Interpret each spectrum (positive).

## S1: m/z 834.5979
146.9821 42 C2H5NaO4P+
184.0737 3
341.3062 1
469.2704 1
491.2542 4
629.5517 24 C41H73O4+
651.5330 100
652.5477 2
775.5259 46 C43H77NaO8P+ (C3H9N lost)
834.6005 24 C46H86NNaO8P+ precursor
Tentative composition C46H86NNaO8P+. Likely class: Glycerophospholipids. (p = 0.59). Elutes at 21.5 min.

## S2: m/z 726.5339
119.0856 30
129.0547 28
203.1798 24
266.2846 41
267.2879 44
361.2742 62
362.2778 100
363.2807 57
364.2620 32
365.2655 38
Tentative composition C41H75NO7P+. What was isolated is the M+2 isotope of that ion. (p = 0.73). Elutes at 20.2 min.

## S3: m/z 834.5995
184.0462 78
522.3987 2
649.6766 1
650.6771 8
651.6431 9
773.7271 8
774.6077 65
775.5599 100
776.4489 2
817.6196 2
Tentative composition C48H85NO8P+. A better scan would help confirm this. Elutes at 19.8 min.

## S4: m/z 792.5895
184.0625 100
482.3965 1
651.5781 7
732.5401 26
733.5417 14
Tentative composition C46H83NO7P+. Some main peaks are unassigned, so the spectrum may be mixed. Elutes at 19.5 min.

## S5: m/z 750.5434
266.2976 3
359.2640 3
364.2528 100
387.2657 33 C21H40O4P+
390.2448 2
392.2822 11
609.5767 2
625.5723 34
626.5370 36
732.5792 19
Ion C43H77NO7P+, likely [M+H-H2O]+ of C43H78NO8P; structure open. (p = 0.73). Elutes at 21.0 min.

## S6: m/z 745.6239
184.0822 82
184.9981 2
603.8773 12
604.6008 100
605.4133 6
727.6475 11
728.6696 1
Tentatively the lipid PE-Cer 40:1;O2 (C42H85N2O6P, [M+H]+). Elutes at 21.2 min.

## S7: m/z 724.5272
266.2875 2
361.3330 29 C21H45O4+
364.2278 100 C24H30NO2+
364.9114 3
484.2622 1
583.4949 2
599.6033 1
600.5902 1
706.5280 16
Tentative composition C41H75NO7P+. Likely class: Glycerophospholipids. A better scan would help confirm this. (p = 0.79). Elutes at 20.3 min.

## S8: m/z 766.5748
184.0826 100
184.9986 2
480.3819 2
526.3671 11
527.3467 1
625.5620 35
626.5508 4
Tentative composition C44H81NO7P+. A better scan would help confirm this. Elutes at 19.6 min.

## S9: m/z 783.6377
184.0368 100 C4H11NO5P+
185.0888 3
600.5974 2
659.7296 2
723.5489 4
724.5762 14 C43H81O6P+•
765.6680 12
Probably SM 40:3;O2, C45H87N2O6P, as [M+H]+. A better scan would help confirm this. (p = 0.71). Elutes at 21.0 min.

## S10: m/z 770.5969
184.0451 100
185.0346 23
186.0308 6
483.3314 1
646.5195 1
Tentative composition C44H83NO7P+. What was isolated is the M+2 isotope of that ion. Elutes at 20.1 min.

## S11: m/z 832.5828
146.9821 37 C2H5NaO4P+
203.1798 1
341.3059 7 C21H41O3+
469.2697 2
489.2383 5 C25H39NaO6P+
627.5358 15
649.5179 100
773.5103 17 C43H75NaO8P+ (C3H9N lost)
832.5843 5 C46H84NNaO8P+ precursor
Tentatively the lipid PC 38:4 (C46H84NO8P, [M+Na]+). (p = 0.50). Elutes at 20.8 min.

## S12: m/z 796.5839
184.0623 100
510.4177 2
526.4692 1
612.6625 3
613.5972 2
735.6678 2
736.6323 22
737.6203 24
Tentative composition C45H83NO8P+. Some main peaks are unassigned, so the spectrum may be mixed. Elutes at 19.7 min.

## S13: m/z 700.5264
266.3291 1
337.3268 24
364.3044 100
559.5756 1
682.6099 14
Tentative composition C39H75NO7P+. A better scan would help confirm this. Elutes at 20.5 min.

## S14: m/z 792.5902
184.0279 100 C8H9O3P+•
506.3666 3
526.3781 10
552.4617 2
651.6101 1
731.6206 3
732.5569 33
733.5460 12
Tentative composition C46H83NO7P+. (p = 0.71). Elutes at 19.9 min.

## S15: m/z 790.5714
146.9821 19 C2H5NaO4P+
184.0736 1
585.5253 17 C39H69O3+
586.5289 2
607.5078 42
608.5109 7
731.5001 100 C41H73NaO7P+ (C3H9N lost)
732.5038 16
790.5740 15 C44H82NNaO7P+ precursor
Ion C44H82NNaO7P+, likely [M+Na]+ of C44H82NO7P; structure open. Likely class: Glycerophospholipids. (p = 0.74). Elutes at 20.0 min.

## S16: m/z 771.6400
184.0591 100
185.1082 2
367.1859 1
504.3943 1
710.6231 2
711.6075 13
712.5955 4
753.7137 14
Tentative composition C44H88N2O6P+. A better scan would help confirm this. Elutes at 21.5 min.

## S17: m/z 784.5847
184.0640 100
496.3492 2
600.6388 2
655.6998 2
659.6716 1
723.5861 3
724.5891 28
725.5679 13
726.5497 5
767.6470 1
Tentative composition C44H83NO8P+. A better scan would help confirm this. (p = 0.71). Elutes at 20.2 min.

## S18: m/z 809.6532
184.1066 89
625.6238 12 C39H81N2O3+
626.6495 8
749.6326 100 C45H86N2O4P+ (C2H4O2 lost)
750.6413 59 C45H87N2O4P+•
765.6028 1
766.6732 1
791.7531 19
Probably SM 42:4;O2, C47H89N2O6P, as [M+H]+. A better scan would help confirm this. (p = 0.79). Elutes at 21.2 min.

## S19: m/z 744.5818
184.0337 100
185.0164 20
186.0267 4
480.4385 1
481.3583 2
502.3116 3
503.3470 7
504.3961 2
Tentative composition C42H81NO7P+. What was isolated is the M+2 isotope of that ion. Elutes at 19.9 min.

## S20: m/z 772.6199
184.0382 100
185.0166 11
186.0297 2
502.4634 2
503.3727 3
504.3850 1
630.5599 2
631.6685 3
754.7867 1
Tentative composition C44H87NO7P+. A better scan would help confirm this. Elutes at 21.7 min.

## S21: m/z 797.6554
184.0290 100 C8H9O3P+•
185.0588 6
186.0870 2
527.4162 2
528.4511 2
737.5525 4
738.5928 4
755.5964 2
779.8125 15
797.6442 4
Tentatively the lipid SM 41:3;O2 (C46H89N2O6P, [M+H]+). A better scan would help confirm this. (p = 0.64). Elutes at 21.5 min.

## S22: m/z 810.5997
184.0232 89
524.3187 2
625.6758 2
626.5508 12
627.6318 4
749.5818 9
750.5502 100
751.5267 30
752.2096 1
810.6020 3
Tentative composition C46H85NO8P+. A better scan would help confirm this. Elutes at 20.8 min.

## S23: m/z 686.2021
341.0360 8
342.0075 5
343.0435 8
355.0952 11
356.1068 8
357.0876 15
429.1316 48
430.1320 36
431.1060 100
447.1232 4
Likely siloxane background ion. A better scan would help confirm this. (p = 0.93). Elutes at 21.7 min.

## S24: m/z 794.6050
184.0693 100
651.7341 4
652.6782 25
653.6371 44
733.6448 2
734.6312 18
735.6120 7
Tentative composition C46H85NO7P+. Elutes at 20.7 min.

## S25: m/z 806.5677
146.9821 46 C2H5NaO4P+
162.9560 1
184.0738 4
478.3307 1
491.2546 3
601.5203 25 C39H69O4+
623.5026 100
746.4622 1
747.4948 45 C41H73NaO8P+ (C3H9N lost)
806.5690 23 C44H82NNaO8P+ precursor
Tentative composition C44H82NNaO8P+. Likely class: Glycerophospholipids. A better scan would help confirm this. (p = 0.72). Elutes at 19.7 min.

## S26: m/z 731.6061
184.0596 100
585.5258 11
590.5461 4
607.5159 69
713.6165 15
Ion formula C41H84N2O6P+; adduct and structure open. A better scan would help confirm this. Elutes at 20.0 min.

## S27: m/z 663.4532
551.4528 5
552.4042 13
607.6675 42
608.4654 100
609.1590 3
Ion formula C42H64O4P+; adduct and structure open. A better scan would help confirm this. Some main peaks are unassigned, so the spectrum may be mixed. Elutes at 21.1 min.

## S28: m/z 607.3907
383.1411 3
439.2040 24 C26H32O4P+
495.2667 100 C30H40O4P+
551.3300 27 C34H48O4P+ (C4H8 lost)
607.3934 2 C38H56O4P+ precursor
Ion C38H56O4P+, likely [M+H]+ of C38H55O4P; structure open. Likely class: Organic phosphoric acids and derivatives. (p = 0.88). Elutes at 21.2 min.
Candidates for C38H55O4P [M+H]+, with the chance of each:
CC(C)(C)c1ccc(OP(=O)(Oc2ccc(C(C)(C)C)cc2C(C)(C)C)Oc2ccc(C(C)(C)C)cc2C(C)(C)C)cc1 (in silico): 16%
(2-tert-butylphenyl) bis(2,4-ditert-butylphenyl) phosphate, CC(C)(C)c1ccc(OP(=O)(Oc2ccccc2C(C)(C)C)Oc2ccc(C(C)(C)C)cc2C(C)(C)C)c(C(C)(C)C)c1: 4%
not listed: 80%

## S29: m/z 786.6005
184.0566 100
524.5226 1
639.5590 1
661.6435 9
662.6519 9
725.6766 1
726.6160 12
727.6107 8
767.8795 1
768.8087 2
Ion formula C44H85NO8P+; adduct and structure open. A better scan would help confirm this. Elutes at 21.7 min.

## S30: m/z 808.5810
146.9821 55 C2H5NaO4P+
184.0738 12
465.2387 3
524.3124 1
603.5358 30 C39H71O4+
625.5175 100
626.5230 4
749.5106 64 C41H75NaO8P+ (C3H9N lost)
750.5186 3
808.5848 41 C44H84NNaO8P+ precursor
Ion formula C44H84NNaO8P+; adduct and structure open. Likely class: Glycerophospholipids. (p = 0.95). Elutes at 21.0 min.

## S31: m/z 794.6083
184.0751 100 C12H10NO+
185.0756 1
508.3763 1
611.5886 12
612.5720 1
733.6335 1
734.8734 7
735.6078 72 C45H84O5P+ (CHNO2 lost)
736.5414 6
Probably PC O-38:5, C46H84NO7P, as [M+H]+. (p = 0.72). Elutes at 20.0 min.

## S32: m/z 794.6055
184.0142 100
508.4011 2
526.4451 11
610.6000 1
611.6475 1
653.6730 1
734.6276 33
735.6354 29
Tentatively the lipid PC 38:3 (C46H86NO8P, [M+H-H2O]+). (p = 0.61). Elutes at 21.6 min.

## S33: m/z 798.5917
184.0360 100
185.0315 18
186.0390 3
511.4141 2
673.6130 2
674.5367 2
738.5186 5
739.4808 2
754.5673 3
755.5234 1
Tentatively the lipid PE 40:4 (C45H82NO8P, [M+H]+). What was isolated is the M+2 isotope of that ion. (p = 0.55). Elutes at 19.8 min.

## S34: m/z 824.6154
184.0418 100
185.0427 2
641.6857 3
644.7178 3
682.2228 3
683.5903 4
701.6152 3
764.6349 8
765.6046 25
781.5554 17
Ion formula C47H87NO8P+; adduct and structure open. A better scan would help confirm this. Some main peaks are unassigned, so the spectrum may be mixed. Elutes at 21.6 min.

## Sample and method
Sample origin: Homo sapiens
Instrument: LTQ Velos ETD
Study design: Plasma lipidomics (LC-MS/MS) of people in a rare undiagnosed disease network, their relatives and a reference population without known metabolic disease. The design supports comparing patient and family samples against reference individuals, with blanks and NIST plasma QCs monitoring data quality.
Method: LC-MS/MS lipidomics positive mode
Clinical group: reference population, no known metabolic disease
Material: blood plasma
Title: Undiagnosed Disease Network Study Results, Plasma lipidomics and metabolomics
